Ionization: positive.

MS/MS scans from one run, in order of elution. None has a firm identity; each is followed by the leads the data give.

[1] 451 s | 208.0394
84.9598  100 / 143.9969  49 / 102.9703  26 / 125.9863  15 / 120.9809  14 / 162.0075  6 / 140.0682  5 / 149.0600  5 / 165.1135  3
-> Reads as calcium adduct ion (CaC7H10N3O2+).

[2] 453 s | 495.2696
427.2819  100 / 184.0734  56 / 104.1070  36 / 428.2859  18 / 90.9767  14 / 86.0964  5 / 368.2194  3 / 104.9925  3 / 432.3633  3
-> Small ions: 104.1070 C5H14NO+. Possible markers: 104.1070 (choline). Ranked ion formulas (unconfirmed): C25H39N2O8+, score 0.13.

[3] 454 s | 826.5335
184.0735  100 / 146.9819  67 = C2H5NaO4P+ / 86.0966  45 = C5H12N+ / 643.4682  14 / 71.0734  4 / 93.0700  4 / 67.0546  4 / 124.9997  3 / 81.0702  3 / 91.0545  3 / 79.0542  3 / 104.1073  3
-> Best ion formula, uncertain: C46H78NNaO8P+. Likely class: Glycerophospholipids.

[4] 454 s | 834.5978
146.9818  100 = C2H5NaO4P+ / 86.0966  52 = C5H12N+ / 651.5305  19 / 184.0737  17 / 95.0857  6 = C7H11+ / 57.0704  6 = C4H9+ / 652.6133  4 / 79.0547  3 / 775.5171  3 / 71.0733  3 / 93.0700  3
-> Ion C46H86NNaO8P+, likely [M+Na]+ of C46H86NO8P; structure open. Likely class: Glycerophospholipids.

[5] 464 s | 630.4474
104.1072  100 = C5H14NO+ / 571.3726  25 = C29H57NaO7P+ (C3H9N lost) / 86.0965  19 = C5H12N+ / 89.0599  8 / 133.0861  8 / 146.9821  7 = C2H5NaO4P+ / 192.0664  7 = C10H10NO3+ / 460.2801  5 = C21H44NNaO6P+ (C11H22O lost) / 90.0628  5 / 454.9361  5 / 76.8864  4 / 97.0778  4 / 73.0567  4 / 57.0642  4 / 82.9738  3
-> A weak lead: LPC 24:0, C32H66NO7P, [M+Na]+.

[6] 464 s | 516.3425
473.3004  100 = C23H47NaO6P+ (C2H5N lost) / 176.9923  44 = C3H7NaO5P+ / 134.0326  44 / 363.1740  18 / 307.1086  16 / 516.3431  16 = C25H52NNaO6P+ precursor / 251.0470  7 / 120.9660  6 / 474.2962  6 = C22H46NNaO6P+ (C3H6 lost) / 419.2357  4 / 455.2853  4 / 151.8568  4 / 57.0705  4 / 113.8480  4 / 232.1325  4 / 80.9490  4 / 55.0060  3
-> A weak lead: LPE O-20:1, C25H52NO6P, [M+Na]+.

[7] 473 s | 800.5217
184.0734  100 / 86.0965  23 = C5H12N+ / 146.9819  23 = C2H5NaO4P+ / 617.4536  7 / 124.9994  4
-> Best ion formula, uncertain: C44H76NNaO8P+. Likely class: Glycerophospholipids.

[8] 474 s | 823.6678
146.9820  100 = C2H5NaO4P+ / 86.0966  88 = C5H12N+ / 184.0736  56 / 640.6053  23 / 57.0704  16 = C4H9+ / 764.5972  16 / 71.0858  14 = C5H11+ / 85.1013  11 = C6H13+ / 95.0859  6 = C7H11+ / 71.0734  4 / 87.0998  4 / 67.0547  3 / 81.0702  3 / 641.6064  3 / 57.0340  3
-> Best ion formula, uncertain: C46H93N2NaO6P+.

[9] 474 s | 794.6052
86.0966  100 = C5H12N+ / 146.9819  97 / 184.0734  50 = C5H15NO4P+ / 71.0859  45 = C5H11+ / 57.0703  41 = C4H9+ / 85.1013  30 = C6H13+ / 735.5294  20 / 57.0340  9 = C3H5O+ / 664.6912  5 / 69.0703  5 = C5H9+ / 332.0353  5 / 193.8658  4 / 224.8440  4 / 122.0993  4
-> Ion C46H85NO7P+, likely [M+H]+ of C46H84NO7P; structure open. Likely class: Glycerophospholipids. A better scan would help confirm this.

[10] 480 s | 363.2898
363.2899  100 = C23H39O3+ precursor / 179.1432  98 = C12H19O+ (C11H20O2 lost) / 123.0805  23 = C8H11O+ / 90.9767  20 / 158.9643  9 / 331.2632  8 = C22H35O2+ (CH4O lost) / 95.0856  6 = C7H11+ / 180.1467  6 / 81.0701  6 = C6H9+ / 307.2263  6 = C19H31O3+ (C4H8 lost) / 109.0649  6 = C7H9O+ / 69.0702  5 = C5H9+ / 71.0859  5 = C5H11+ / 119.0856  4 / 107.0855  4 / 121.1013  4 / 99.0806  4 / 193.1588  3 / 147.1170  3 / 93.0700  3 / 133.1013  3
-> Tentatively methyl 11-(3,4-dimethyl-5-pentylfuran-2-yl)undec-10-enoate, CCCCCc1oc(C=CCCCCCCCCC(=O)OC)c(C)c1C or a related isomer (C23H38O3, [M+H]+). Likely class: Fatty Acyls.
Chance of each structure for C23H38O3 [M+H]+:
- methyl 11-(3,4-dimethyl-5-pentylfuran-2-yl)undec-10-enoate, CCCCCc1oc(C=CCCCCCCCCC(=O)OC)c(C)c1C (56%)
- none of these (44%)

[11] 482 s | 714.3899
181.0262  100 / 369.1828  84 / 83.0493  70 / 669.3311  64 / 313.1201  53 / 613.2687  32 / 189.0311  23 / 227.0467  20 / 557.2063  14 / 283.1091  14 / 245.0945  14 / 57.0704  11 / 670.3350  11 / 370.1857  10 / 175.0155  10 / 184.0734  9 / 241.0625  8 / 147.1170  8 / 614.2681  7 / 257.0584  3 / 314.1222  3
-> Precursor loses C2H7N to 669.3311. Small ions: 147.1170 C11H15+, 83.0493 C5H7O+, 57.0704 C4H9+.

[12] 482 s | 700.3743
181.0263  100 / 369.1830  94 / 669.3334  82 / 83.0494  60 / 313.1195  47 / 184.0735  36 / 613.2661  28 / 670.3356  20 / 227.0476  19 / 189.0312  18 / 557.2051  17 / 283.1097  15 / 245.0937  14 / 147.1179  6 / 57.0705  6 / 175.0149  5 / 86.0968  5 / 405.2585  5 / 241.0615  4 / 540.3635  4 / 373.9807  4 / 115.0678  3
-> Precursor loses CH5N to 669.3334. Small ions: 83.0494 C5H7O+.

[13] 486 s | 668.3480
581.2433  100 = C29H43O8P2+ (C5H13N lost) / 637.3065  100 = C33H51O8P2+ (CH5N lost) / 337.0239  77 = C11H15O8P2+ / 525.1818  51 = C25H35O8P2+ (C9H21N lost) / 393.0869  46 = C15H23O8P2+ / 57.0704  36 = C4H9+ / 147.1172  27 = C11H15+ / 638.3121  22 / 469.1178  18 = C21H27O8P2+ (C13H29N lost) / 83.0493  18 = C5H7O+ / 582.2463  16 / 239.0462  13 = C11H12O4P+ / 526.1854  6 / 394.0874  4 / 148.1197  4 / 627.0611  4 / 105.0705  3 / 655.5541  3 / 397.2330  3 / 86.9046  3
-> Best ion formula, uncertain: C34H56NO8P2+. This ion alone may not settle the call.

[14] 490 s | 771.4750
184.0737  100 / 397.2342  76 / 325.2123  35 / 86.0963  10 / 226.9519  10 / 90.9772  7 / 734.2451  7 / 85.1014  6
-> Small ions: 86.0963 C5H12N+, 85.1014 C6H13+.

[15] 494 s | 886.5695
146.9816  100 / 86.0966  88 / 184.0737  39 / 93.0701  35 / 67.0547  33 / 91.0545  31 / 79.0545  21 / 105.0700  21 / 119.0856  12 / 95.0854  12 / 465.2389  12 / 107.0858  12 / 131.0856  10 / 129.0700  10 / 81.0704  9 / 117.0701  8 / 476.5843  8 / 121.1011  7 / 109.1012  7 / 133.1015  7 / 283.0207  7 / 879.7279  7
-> Small ions: 133.1015 C10H13+, 131.0856 C10H11+, 129.0700 C10H9+, 121.1011 C9H13+, 119.0856 C9H11+, 117.0701 C9H9+, 109.1012 C8H13+, 107.0858 C8H11+, 105.0700 C8H9+, 95.0854 C7H11+, 93.0701 C7H9+, 91.0545 C7H7+, 86.0966 C5H12N+, 81.0704 C6H9+, 79.0545 C6H7+, 67.0547 C5H7+. Possible markers: 91.0545 (benzyl or tropylium).
